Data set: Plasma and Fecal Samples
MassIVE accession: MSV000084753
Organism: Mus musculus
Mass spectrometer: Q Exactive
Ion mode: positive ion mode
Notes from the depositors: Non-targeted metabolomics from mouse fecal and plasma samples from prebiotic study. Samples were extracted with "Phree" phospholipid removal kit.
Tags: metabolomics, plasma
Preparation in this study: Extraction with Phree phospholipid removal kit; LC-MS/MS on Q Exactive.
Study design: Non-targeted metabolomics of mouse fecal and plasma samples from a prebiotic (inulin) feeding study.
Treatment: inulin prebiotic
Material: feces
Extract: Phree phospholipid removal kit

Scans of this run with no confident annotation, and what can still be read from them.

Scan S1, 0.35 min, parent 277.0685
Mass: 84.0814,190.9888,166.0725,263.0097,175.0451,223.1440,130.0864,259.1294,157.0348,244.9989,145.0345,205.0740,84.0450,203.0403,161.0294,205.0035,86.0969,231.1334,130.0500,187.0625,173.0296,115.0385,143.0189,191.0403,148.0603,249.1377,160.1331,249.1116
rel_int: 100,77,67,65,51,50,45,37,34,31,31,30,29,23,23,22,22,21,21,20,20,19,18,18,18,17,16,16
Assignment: Small ions: 166.0725 C6H8N5O+, 130.0864 C6H12NO2+, 130.0500 C5H8NO3+, 115.0385 C5H7O3+, 86.0969 C5H12N+, 84.0814 C5H10N+, 84.0450 C4H6NO+.

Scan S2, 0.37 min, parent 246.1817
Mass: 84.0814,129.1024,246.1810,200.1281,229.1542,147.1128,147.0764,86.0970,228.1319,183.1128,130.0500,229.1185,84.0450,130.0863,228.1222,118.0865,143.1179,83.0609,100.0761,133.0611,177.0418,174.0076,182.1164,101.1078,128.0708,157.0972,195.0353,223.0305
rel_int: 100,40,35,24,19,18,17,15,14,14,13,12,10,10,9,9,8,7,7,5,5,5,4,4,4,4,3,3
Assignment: [M+H]+ of C11H23N3O3; a weak lead is Lysylvaline, CC(C)C(NC(=O)C(N)CCCCN)C(=O)O or something close to it. Class: Carboxylic acids and derivatives. Confidence 0.55.
Chance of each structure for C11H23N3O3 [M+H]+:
Lysylvaline, CC(C)C(NC(=O)C(N)CCCCN)C(=O)O, p=55%
Valyllysine, CC(C)C(N)C(=O)NC(CCCCN)C(=O)O, p=4%
other, p=41%
Peak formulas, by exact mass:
246.1810 precursor
229.1542 C11H21N2O3+
200.1281 C10H18NO3+
183.1128 C9H15N2O2+
147.1128 C6H15N2O2+
147.0764 C5H11N2O3+
143.1179 C7H15N2O+
133.0611 C4H9N2O3+
130.0863 C6H12NO2+
130.0500 C5H8NO3+
129.1024 C6H13N2O+
118.0865 C5H12NO2+
100.0761 C5H10NO+
86.0970 C5H12N+
84.0814 C5H10N+
84.0450 C4H6NO+
83.0609 C4H7N2+

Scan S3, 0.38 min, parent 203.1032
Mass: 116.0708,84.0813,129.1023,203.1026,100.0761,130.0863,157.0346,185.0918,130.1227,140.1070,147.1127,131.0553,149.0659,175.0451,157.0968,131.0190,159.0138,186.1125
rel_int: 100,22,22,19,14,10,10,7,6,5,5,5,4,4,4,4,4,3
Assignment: C8H15N2O4+; most likely C8H14N2O4 as [M+H]+. No structure assigned. Class: Carboxylic acids and derivatives. Confidence 0.86.
Chance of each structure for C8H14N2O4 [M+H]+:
Ser-Pro, NC(CO)C(=O)N1CCCC1C(=O)O, p=49%
other, p=51%
Peak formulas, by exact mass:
203.1026 precursor
185.0918 C8H13N2O3+
147.1127 C6H15N2O2+
130.0863 C6H12NO2+
129.1023 C6H13N2O+
116.0708 C5H10NO2+
100.0761 C5H10NO+
84.0813 C5H10N+

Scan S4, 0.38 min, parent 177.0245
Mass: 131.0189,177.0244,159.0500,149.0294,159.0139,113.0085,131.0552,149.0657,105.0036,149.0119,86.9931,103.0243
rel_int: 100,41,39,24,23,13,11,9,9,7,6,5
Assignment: Mass differences fit H2O to 159.0139, CO to 149.0294, CH2O2 to 131.0189, CH2O2 + H2O to 113.0085.

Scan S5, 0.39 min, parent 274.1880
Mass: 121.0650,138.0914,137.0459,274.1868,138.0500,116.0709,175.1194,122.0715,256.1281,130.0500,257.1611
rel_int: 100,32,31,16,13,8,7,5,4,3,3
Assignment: C11H24N5O3+; most likely C11H23N5O3 as [M+H]+. No structure assigned. Class: Carboxylic acids and derivatives. This scan alone may not settle the call. Confidence 0.80.
Peak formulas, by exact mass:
274.1868 precursor
175.1194 C6H15N4O2+
138.0914 C8H12NO+
137.0459 C5H5N4O+
122.0715 C6H8N3+
121.0650 C8H9O+
116.0709 C5H10NO2+

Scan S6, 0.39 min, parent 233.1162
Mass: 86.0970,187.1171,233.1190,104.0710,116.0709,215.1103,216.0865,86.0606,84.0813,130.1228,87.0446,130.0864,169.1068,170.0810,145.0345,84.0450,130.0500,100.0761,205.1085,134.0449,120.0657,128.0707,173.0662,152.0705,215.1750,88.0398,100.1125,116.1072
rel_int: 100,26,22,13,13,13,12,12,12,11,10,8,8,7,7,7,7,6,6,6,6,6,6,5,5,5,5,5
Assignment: Small ions: 130.1228 C7H16NO+, 116.1072 C6H14NO+, 100.1125 C6H14N+, 100.0761 C5H10NO+, 87.0446 C4H7O2+, 86.0970 C5H12N+, 86.0606 C4H8NO+, 84.0813 C5H10N+, 84.0450 C4H6NO+.

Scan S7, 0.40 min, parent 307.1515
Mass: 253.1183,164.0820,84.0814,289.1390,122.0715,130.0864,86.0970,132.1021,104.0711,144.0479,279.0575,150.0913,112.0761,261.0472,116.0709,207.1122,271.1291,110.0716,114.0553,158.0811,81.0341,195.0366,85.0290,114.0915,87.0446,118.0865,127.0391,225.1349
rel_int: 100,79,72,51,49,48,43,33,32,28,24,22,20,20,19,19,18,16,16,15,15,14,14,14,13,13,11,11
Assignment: C12H23N2O7+; most likely C12H22N2O7 as [M+H]+. No structure assigned. This scan alone may not settle the call. Confidence 0.75.
Peak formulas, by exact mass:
289.1390 C12H21N2O6+
271.1291 C12H19N2O5+
253.1183 C12H17N2O4+
207.1122 C11H15N2O2+
158.0811 C7H12NO3+
150.0913 C9H12NO+
132.1021 C6H14NO2+
130.0864 C6H12NO2+
127.0391 C6H7O3+
118.0865 C5H12NO2+
116.0709 C5H10NO2+
114.0915 C6H12NO+
114.0553 C5H8NO2+
112.0761 C6H10NO+
104.0711 C4H10NO2+
87.0446 C4H7O2+
86.0970 C5H12N+
85.0290 C4H5O2+
84.0814 C5H10N+
81.0341 C5H5O+

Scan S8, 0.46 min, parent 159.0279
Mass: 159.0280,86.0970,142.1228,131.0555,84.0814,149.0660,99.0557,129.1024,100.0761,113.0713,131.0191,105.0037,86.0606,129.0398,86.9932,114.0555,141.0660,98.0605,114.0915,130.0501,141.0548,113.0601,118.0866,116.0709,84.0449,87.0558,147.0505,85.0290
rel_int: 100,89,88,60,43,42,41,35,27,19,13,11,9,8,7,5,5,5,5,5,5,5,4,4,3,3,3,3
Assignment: Not annotated.

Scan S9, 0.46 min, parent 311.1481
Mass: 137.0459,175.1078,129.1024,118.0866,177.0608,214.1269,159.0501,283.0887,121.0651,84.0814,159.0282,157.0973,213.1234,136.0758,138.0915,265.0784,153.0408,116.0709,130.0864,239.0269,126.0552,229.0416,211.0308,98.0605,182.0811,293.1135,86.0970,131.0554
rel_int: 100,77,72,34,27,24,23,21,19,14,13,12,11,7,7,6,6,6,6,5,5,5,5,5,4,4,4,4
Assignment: Small ions: 157.0973 C7H13N2O2+, 138.0915 C8H12NO+, 137.0459 C5H5N4O+, 136.0758 C8H10NO+, 130.0864 C6H12NO2+, 129.1024 C6H13N2O+, 126.0552 C6H8NO2+, 121.0651 C8H9O+, 118.0866 C5H12NO2+, 116.0709 C5H10NO2+, 84.0814 C5H10N+.

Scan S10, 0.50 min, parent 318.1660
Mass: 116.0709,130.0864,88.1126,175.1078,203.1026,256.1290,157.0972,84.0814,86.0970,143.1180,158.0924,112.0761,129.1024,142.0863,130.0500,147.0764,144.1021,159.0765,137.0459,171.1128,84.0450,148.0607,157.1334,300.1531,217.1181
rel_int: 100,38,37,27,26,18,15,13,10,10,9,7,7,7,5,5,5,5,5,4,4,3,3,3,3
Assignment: [M+H]+ of C13H23N3O6; a weak lead is Thr-Thr-Pro, CC(O)C(N)C(=O)NC(C(=O)N1CCCC1C(=O)O)C(C)O or something close to it. Class: Carboxylic acids and derivatives. Confidence 0.50.
Chance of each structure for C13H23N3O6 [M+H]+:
Thr-Thr-Pro, CC(O)C(N)C(=O)NC(C(=O)N1CCCC1C(=O)O)C(C)O, p=21%
other, p=79%
Peak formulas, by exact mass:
256.1290 C11H18N3O4+
203.1026 C8H15N2O4+
175.1078 C7H15N2O3+
159.0765 C6H11N2O3+
158.0924 C6H12N3O2+
157.0972 C7H13N2O2+
147.0764 C5H11N2O3+
144.1021 C7H14NO2+
143.1180 C7H15N2O+
142.0863 C7H12NO2+
130.0864 C6H12NO2+
130.0500 C5H8NO3+
129.1024 C6H13N2O+
116.0709 C5H10NO2+
112.0761 C6H10NO+
88.1126 C5H14N+
86.0970 C5H12N+
84.0814 C5H10N+

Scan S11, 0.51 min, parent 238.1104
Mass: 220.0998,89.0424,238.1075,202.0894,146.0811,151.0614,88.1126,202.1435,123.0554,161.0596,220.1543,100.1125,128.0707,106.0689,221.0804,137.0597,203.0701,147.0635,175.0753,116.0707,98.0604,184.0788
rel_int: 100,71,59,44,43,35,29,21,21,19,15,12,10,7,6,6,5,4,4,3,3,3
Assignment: Mass differences fit H2O to 220.0998, 2 H2O to 202.0894. Tentative formulas, best first: C9H20NO4S+ (62% of fragment height). If right, neutral C9H19NO4S, [M+H]+. Assuming C9H20NO4S+: fragments: 220.0998 C9H18NO3S+, 202.0894 C9H16NO2S+, 146.0811 C6H12NO3+, 137.0597 C8H9O2+, 128.0707 C6H10NO2+, 106.0689 C4H12NS+, 100.1125 C6H14N+, 89.0424 C4H9S+, 88.1126 C5H14N+.

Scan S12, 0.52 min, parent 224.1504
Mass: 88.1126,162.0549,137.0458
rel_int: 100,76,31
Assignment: Small ions: 137.0458 C5H5N4O+, 88.1126 C5H14N+.

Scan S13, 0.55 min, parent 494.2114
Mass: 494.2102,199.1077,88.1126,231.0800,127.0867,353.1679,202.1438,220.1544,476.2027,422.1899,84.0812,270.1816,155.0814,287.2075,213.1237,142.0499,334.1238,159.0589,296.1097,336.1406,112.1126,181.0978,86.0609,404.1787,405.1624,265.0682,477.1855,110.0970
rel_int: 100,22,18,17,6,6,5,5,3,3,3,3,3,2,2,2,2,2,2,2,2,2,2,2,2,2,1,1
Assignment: Mass differences fit H2O to 476.2027. Small ions: 142.0499 C6H8NO3+, 127.0867 C6H11N2O+, 112.1126 C7H14N+, 110.0970 C7H12N+, 88.1126 C5H14N+, 86.0609 C4H8NO+, 84.0812 C5H10N+. Tentative formulas, best first: C27H32N3O4S+ (96% of fragment height).

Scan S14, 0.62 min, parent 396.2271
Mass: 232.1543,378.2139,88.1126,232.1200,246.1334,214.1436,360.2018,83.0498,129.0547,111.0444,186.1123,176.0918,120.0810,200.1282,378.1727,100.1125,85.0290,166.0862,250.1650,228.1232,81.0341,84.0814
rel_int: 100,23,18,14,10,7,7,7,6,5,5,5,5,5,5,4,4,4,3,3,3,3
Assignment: Small ions: 129.0547 C6H9O3+, 111.0444 C6H7O2+, 88.1126 C5H14N+, 83.0498 C5H7O+.

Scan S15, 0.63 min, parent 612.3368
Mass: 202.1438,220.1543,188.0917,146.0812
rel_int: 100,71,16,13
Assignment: Tentative formulas, best first: C31H50NO11+ (100% of fragment height). If right, neutral C31H46O11, [M+NH4]+. Assuming C31H50NO11+: assigned ions: 220.1543 C10H22NO4+, 202.1438 C10H20NO3+, 188.0917 C8H14NO4+.

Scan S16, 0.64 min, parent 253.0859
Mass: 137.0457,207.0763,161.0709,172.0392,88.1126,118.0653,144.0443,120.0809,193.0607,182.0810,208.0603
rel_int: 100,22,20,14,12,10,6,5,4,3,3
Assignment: Small ions: 137.0457 C5H5N4O+, 118.0653 C8H8N+, 88.1126 C5H14N+.

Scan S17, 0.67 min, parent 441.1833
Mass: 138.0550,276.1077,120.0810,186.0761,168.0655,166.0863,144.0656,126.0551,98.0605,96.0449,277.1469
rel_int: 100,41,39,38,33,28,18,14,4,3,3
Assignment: Small ions: 144.0656 C6H10NO3+, 138.0550 C7H8NO2+, 126.0551 C6H8NO2+, 120.0810 C8H10N+.

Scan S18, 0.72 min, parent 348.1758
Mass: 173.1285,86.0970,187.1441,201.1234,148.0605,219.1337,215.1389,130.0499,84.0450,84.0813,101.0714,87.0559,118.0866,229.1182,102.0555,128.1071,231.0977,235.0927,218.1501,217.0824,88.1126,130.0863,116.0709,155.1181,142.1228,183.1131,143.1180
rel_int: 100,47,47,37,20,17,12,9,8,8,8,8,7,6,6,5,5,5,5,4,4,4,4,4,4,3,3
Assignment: C14H26N3O7+; most likely C14H25N3O7 as [M+H]+. No structure assigned. Class: Polypeptides. Confidence 0.97.
Chance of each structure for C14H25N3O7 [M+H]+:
Leu-Ser-Glu, CC(C)CC(N)C(=O)NC(CO)C(=O)NC(CCC(=O)O)C(=O)O, p=17%
other, p=83%
Peak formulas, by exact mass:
235.0927 C8H15N2O6+
231.0977 C9H15N2O5+
229.1182 C10H17N2O4+
219.1337 C9H19N2O4+
218.1501 C9H20N3O3+
217.0824 C8H13N2O5+
215.1389 C10H19N2O3+
201.1234 C9H17N2O3+
187.1441 C9H19N2O2+
173.1285 C8H17N2O2+
148.0605 C5H10NO4+
130.0863 C6H12NO2+
130.0499 C5H8NO3+
128.1071 C7H14NO+
118.0866 C5H12NO2+
102.0555 C4H8NO2+
101.0714 C4H9N2O+
88.1126 C5H14N+
87.0559 C3H7N2O+
86.0970 C5H12N+
84.0813 C5H10N+
84.0450 C4H6NO+

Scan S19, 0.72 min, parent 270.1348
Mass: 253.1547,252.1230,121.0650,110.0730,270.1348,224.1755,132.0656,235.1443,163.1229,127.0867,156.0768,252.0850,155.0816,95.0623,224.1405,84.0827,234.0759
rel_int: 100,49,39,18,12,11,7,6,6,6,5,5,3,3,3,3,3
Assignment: Best ion formula, uncertain: C13H20NO5+. This scan alone may not settle the call.
